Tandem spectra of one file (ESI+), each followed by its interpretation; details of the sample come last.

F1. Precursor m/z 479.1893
* (447.172, 1000)
* (461.179, 979) = C24H29O9+ loss of H2O
* (401.159, 879) = C22H25O7+ loss of C2H6O3
* (341.136, 709) = C20H21O5+
* (383.147, 694) = C22H23O6+ loss of C2H8O4
* (419.171, 655)
* (355.153, 654) = C21H23O5+
* (369.129, 609)
* (405.152, 571) = C21H25O8+ loss of C3H6O2
* (387.142, 561) = C21H23O7+ loss of C3H8O3
ID: Composition C24H31O10+; not identified further. This scan alone may not settle the call. RT 5.9 min.

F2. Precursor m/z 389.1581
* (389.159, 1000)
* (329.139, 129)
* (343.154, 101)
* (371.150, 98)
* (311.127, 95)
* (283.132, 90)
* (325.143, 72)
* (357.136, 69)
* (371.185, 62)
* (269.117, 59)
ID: Composition C21H25O7+; not identified further. May be an in-source fragment. RT 5.9 min.

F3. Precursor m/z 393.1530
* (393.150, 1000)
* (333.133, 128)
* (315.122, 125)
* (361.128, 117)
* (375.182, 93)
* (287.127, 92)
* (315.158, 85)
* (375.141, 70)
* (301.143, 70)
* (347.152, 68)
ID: Precursor loses H2O to 375.141. RT 5.9 min.

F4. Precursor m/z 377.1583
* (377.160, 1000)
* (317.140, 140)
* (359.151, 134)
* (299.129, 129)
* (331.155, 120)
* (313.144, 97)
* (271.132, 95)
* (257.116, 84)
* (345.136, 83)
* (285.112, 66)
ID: Not annotated. RT 6.0 min.

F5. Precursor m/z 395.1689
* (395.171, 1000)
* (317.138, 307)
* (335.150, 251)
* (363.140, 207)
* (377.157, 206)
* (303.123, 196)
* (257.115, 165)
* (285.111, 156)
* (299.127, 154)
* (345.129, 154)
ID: Precursor loses H2O to 377.157. RT 6.0 min.

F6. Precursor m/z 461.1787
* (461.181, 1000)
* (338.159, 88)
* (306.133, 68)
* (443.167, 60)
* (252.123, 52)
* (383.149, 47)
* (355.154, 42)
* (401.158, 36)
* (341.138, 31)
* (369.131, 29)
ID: Precursor loses H2O to 443.167, C2H4O2 to 401.158. RT 6.0 min.

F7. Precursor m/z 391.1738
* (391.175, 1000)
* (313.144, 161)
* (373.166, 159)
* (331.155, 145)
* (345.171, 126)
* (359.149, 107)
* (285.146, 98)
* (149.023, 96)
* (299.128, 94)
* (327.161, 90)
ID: Composition C21H27O7+; not identified further. This scan alone may not settle the call. RT 6.0 min.

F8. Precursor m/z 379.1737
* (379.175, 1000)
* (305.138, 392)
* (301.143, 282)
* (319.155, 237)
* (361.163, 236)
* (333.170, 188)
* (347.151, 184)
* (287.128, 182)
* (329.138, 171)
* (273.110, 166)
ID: Likely formula C20H26O7 ([M+H]+, ion C20H27O7+). RT 6.1 min.

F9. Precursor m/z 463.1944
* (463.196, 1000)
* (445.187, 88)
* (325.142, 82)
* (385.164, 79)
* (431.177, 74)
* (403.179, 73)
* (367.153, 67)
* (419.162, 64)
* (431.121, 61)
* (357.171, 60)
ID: Composition C24H31O9+; not identified further. This scan alone may not settle the call. RT 6.1 min.

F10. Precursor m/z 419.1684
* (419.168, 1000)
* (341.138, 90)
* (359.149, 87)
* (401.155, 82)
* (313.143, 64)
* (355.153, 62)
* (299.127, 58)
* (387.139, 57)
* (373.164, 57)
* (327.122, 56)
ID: Best ion formula, uncertain: C22H27O8+. RT 6.2 min.

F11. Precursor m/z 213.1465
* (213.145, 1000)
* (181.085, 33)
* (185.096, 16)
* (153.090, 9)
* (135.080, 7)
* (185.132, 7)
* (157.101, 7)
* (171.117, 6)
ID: Low-mass fragments fit 153.090 C9H13O2+. RT 6.2 min.

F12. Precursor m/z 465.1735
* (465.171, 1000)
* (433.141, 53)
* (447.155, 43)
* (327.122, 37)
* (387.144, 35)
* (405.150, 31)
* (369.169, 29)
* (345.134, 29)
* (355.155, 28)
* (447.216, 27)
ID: Composition C23H29O10+; not identified further. This scan alone may not settle the call. RT 6.2 min.

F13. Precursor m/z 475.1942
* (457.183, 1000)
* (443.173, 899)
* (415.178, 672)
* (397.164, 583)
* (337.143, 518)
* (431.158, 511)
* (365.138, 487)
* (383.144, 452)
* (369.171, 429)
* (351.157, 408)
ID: Precursor loses H2O to 457.183. RT 6.3 min.

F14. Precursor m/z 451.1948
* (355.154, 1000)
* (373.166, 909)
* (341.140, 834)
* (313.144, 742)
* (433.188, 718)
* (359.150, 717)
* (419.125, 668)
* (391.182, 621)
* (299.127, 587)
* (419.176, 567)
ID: Best ion formula, uncertain: C23H31O9+. This scan alone may not settle the call. RT 6.3 min.

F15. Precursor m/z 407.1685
* (407.168, 1000) = C21H27O8+ (precursor)
* (329.138, 108)
* (347.149, 90)
* (389.156, 80)
* (375.142, 75) = C20H23O7+ loss of CH4O
* (301.142, 72) = C18H21O4+
* (315.121, 68) = C18H19O5+ loss of C3H8O3
* (361.164, 67)
* (287.127, 62) = C17H19O4+
* (329.174, 58) = C20H25O4+ loss of CH2O4
ID: Likely formula C21H26O8 ([M+H]+, ion C21H27O8+). RT 6.4 min.

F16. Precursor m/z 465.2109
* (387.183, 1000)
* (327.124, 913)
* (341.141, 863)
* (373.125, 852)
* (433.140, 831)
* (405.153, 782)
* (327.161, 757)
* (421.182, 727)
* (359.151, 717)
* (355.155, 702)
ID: Best ion formula, uncertain: C24H33O9+. Another ion of the same compound would help confirm this. RT 6.4 min.

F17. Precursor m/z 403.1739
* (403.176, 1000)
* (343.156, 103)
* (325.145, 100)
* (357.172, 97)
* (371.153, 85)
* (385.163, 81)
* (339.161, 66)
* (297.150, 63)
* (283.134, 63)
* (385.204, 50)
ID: Precursor loses H2O to 385.163. RT 6.5 min.

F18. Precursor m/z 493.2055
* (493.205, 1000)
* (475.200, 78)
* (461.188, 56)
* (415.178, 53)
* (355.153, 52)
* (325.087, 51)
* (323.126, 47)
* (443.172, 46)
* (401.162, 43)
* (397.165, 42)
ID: Composition C25H33O10+; not identified further. This scan alone may not settle the call. RT 6.5 min.

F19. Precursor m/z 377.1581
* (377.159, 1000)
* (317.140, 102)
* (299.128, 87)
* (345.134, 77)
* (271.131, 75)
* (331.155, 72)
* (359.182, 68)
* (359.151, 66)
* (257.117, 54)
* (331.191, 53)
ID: Best ion formula, uncertain: C20H25O7+. Another ion of the same compound would help confirm this. RT 6.7 min.

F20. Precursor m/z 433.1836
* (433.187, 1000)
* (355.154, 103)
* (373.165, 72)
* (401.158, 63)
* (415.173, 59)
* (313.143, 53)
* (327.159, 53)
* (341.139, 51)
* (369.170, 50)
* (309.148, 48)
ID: Precursor loses H2O to 415.173. RT 6.7 min.

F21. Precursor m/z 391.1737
* (391.172, 1000) = C21H27O7+ (precursor)
* (331.154, 131)
* (313.142, 122) = C19H21O4+ loss of C2H6O3
* (373.163, 115) = C21H25O6+ loss of H2O
* (345.169, 110) = C20H25O5+ loss of CH2O2
* (359.148, 98)
* (149.023, 85) = C8H5O3+
* (285.147, 84) = C18H21O3+
* (299.127, 79) = C18H19O4+ loss of C3H8O3
* (327.158, 70) = C20H23O4+ loss of CH2O2 + H2O
ID: Likely formula C21H26O7 ([M+H]+, ion C21H27O7+). RT 6.7 min.

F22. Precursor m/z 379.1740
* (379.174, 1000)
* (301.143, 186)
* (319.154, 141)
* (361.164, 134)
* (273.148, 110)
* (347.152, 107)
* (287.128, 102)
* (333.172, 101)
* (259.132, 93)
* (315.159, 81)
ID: Likely formula C20H26O7 ([M+H]+, ion C20H27O7+). RT 6.8 min.

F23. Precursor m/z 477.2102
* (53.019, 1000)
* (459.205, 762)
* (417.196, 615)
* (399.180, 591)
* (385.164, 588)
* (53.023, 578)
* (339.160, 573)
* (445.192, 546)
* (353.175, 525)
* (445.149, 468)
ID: Composition C25H33O9+; not identified further. This scan alone may not settle the call. RT 6.8 min.

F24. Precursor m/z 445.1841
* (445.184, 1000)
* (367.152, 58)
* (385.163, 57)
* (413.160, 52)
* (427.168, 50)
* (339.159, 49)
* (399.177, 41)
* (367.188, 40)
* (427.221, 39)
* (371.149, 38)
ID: Best ion formula, uncertain: C24H29O8+. Another ion of the same compound would help confirm this. RT 6.9 min.

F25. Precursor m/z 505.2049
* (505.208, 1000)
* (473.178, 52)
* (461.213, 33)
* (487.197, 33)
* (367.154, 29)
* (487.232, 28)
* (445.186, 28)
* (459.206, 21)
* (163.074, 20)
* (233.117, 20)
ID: Best ion formula, uncertain: C26H33O10+. RT 6.9 min.

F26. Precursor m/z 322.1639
* (322.164, 1000) = C17H24NO5+ (precursor)
* (193.013, 184) = C9H5O5+
* (266.102, 144) = C13H16NO5+ loss of C4H8
* (210.039, 21) = C9H8NO5+
* (267.105, 14)
* (128.143, 13) = C8H18N+
* (194.016, 12)
* (211.024, 5)
ID: Likely formula C17H23NO5 ([M+H]+, ion C17H24NO5+). RT 7.0 min.
Possible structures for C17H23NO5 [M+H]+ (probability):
CCCCN(CCCC)C(=O)c1cc(C(=O)O)cc(C(=O)O)c1 (in silico), p=0.16
something else, p=0.84

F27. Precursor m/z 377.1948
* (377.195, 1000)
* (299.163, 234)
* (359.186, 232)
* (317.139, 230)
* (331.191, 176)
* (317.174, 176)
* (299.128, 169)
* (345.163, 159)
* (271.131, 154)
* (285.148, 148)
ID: Likely formula C21H28O6 ([M+H]+, ion C21H29O6+). RT 7.2 min.

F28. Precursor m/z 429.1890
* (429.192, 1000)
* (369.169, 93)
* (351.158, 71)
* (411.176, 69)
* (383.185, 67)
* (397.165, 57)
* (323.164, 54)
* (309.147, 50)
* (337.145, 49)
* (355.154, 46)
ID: No annotation. RT 7.3 min.

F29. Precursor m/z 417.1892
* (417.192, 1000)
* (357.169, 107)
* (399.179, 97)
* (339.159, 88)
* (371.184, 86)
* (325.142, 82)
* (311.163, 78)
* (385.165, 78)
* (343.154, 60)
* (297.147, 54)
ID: Precursor loses H2O to 399.179. RT 7.3 min.

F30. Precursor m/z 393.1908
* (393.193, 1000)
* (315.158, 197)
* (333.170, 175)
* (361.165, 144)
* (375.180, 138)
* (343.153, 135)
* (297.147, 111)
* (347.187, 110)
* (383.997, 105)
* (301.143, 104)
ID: Tentative formulas, best first: C22H25N4O3+ 0.82. The first would be C22H24N4O3 as [M+H]+. If C22H25N4O3+: main product ions: 375.180 C22H23N4O2+, 361.165 C21H21N4O2+, 343.153 C21H19N4O+, 315.158 C20H19N4+, 301.143 C19H17N4+, 297.147 C19H21O3+. Precursor loses H2O to 375.180. RT 7.4 min.

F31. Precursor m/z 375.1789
* (375.178, 1000) = C21H27O6+ (precursor)
* (315.158, 169) = C19H23O4+ loss of C2H4O2
* (329.174, 110) = C20H25O4+ loss of CH2O2
* (357.170, 106)
* (343.154, 106)
* (297.148, 102) = C19H21O3+ loss of C2H6O3
* (283.132, 76) = C18H19O3+ loss of C3H8O3
* (269.152, 76) = C18H21O2+
* (315.122, 74)
* (255.137, 63) = C17H19O2+
ID: Likely formula C21H26O6 ([M+H]+, ion C21H27O6+). RT 7.4 min.

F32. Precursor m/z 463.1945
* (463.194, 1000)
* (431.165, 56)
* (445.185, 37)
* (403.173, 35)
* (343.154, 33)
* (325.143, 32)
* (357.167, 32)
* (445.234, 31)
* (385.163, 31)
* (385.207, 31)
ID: Best ion formula, uncertain: C24H31O9+. RT 7.4 min.

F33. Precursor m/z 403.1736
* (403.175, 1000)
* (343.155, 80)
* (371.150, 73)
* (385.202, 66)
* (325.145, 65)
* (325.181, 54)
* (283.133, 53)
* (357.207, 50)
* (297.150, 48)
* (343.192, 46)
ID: Reads as metal adduct ion. RT 7.4 min.

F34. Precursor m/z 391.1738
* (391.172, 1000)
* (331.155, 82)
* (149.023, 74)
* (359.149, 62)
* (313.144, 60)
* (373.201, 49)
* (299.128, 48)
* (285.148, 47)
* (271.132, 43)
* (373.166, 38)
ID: Composition C21H27O7+; not identified further. This scan alone may not settle the call. RT 7.5 min.

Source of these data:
Source given for the study: environmental samples
Instrument: Q Exactive
Setting: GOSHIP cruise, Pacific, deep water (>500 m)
Material: deep seawater dissolved organic matter
Data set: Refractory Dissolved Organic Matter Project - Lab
Tags: dissolved organic matter
